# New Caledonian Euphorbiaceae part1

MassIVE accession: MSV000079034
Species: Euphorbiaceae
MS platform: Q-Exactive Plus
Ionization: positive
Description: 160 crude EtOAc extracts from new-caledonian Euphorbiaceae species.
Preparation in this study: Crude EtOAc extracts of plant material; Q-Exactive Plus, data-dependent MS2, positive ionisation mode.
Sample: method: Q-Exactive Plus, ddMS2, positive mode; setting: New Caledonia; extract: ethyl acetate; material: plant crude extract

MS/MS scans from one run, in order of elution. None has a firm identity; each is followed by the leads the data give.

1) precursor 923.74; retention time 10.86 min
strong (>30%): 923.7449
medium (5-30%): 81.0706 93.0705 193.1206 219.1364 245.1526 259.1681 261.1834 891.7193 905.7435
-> Low-mass fragments fit 93.0705 C7H9+. Formula: undetermined. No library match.

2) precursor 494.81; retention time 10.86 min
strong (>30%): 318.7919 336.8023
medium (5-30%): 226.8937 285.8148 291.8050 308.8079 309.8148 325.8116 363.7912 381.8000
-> Reads as inorganic or metal-containing ion. Confidence 0.80.

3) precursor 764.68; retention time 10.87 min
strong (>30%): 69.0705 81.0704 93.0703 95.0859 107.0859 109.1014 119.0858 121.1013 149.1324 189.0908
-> Low-mass fragments fit 149.1324 C11H17+, 119.0858 C9H11+, 109.1014 C8H13+, 107.0859 C8H11+, 95.0859 C7H11+, 93.0703 C7H9+, 81.0704 C6H9+, 69.0705 C5H9+. Formula: undetermined. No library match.

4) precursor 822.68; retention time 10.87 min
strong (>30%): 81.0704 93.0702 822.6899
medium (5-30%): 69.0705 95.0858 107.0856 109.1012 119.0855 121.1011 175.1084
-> Low-mass fragments fit 119.0855 C9H11+, 109.1012 C8H13+, 107.0856 C8H11+, 95.0858 C7H11+, 93.0702 C7H9+, 81.0704 C6H9+. Formula: undetermined. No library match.

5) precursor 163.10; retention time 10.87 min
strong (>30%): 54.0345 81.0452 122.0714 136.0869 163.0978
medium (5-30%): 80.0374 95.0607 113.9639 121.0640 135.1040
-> Low-mass fragments fit 95.0607 C5H7N2+, 81.0452 C4H5N2+. Formula: undetermined. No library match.

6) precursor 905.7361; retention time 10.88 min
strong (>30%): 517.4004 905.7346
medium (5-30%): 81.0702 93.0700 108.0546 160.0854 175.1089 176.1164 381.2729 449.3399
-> Low-mass fragments fit 93.0700 C7H9+, 81.0702 C6H9+. Formula: undetermined. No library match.

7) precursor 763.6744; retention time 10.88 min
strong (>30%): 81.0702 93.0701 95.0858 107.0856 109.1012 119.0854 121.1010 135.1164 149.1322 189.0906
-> Low-mass fragments fit 149.1322 C11H17+, 119.0854 C9H11+, 109.1012 C8H13+, 107.0856 C8H11+, 95.0858 C7H11+, 93.0701 C7H9+, 81.0702 C6H9+. Formula: undetermined. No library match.

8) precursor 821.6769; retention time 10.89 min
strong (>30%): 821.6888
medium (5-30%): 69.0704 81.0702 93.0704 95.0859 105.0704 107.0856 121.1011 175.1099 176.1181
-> Low-mass fragments fit 107.0856 C8H11+, 105.0704 C8H9+, 95.0859 C7H11+, 93.0704 C7H9+, 81.0702 C6H9+, 69.0704 C5H9+. Formula: undetermined. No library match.

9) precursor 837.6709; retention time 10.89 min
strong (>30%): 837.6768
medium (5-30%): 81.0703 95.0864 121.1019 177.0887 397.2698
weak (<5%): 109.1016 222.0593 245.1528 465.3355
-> Low-mass fragments fit 109.1016 C8H13+, 81.0703 C6H9+. Formula: undetermined. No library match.

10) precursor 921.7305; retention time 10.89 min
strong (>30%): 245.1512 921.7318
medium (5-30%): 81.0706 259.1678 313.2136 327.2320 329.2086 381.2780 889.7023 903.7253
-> Formula: undetermined. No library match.

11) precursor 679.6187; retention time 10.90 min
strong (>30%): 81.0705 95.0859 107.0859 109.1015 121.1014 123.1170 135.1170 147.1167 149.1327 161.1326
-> Low-mass fragments fit 161.1326 C12H17+, 149.1327 C11H17+, 147.1167 C11H15+, 123.1170 C9H15+, 109.1015 C8H13+, 107.0859 C8H11+, 95.0859 C7H11+, 81.0705 C6H9+. Formula: undetermined. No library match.

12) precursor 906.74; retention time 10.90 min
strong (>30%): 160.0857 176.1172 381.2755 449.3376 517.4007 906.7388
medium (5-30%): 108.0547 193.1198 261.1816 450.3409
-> Formula: undetermined. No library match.

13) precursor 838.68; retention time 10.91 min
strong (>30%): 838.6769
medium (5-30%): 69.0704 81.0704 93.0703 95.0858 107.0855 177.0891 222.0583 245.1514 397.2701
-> Low-mass fragments fit 107.0855 C8H11+, 95.0858 C7H11+, 93.0703 C7H9+, 81.0704 C6H9+, 69.0704 C5H9+. Formula: undetermined. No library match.

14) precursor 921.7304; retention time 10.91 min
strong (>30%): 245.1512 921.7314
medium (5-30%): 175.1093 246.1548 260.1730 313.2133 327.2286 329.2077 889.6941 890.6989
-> Formula: undetermined. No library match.

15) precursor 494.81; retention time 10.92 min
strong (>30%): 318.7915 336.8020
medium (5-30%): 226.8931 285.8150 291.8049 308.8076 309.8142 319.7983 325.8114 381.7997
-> Reads as inorganic or metal-containing ion. Confidence 0.80.
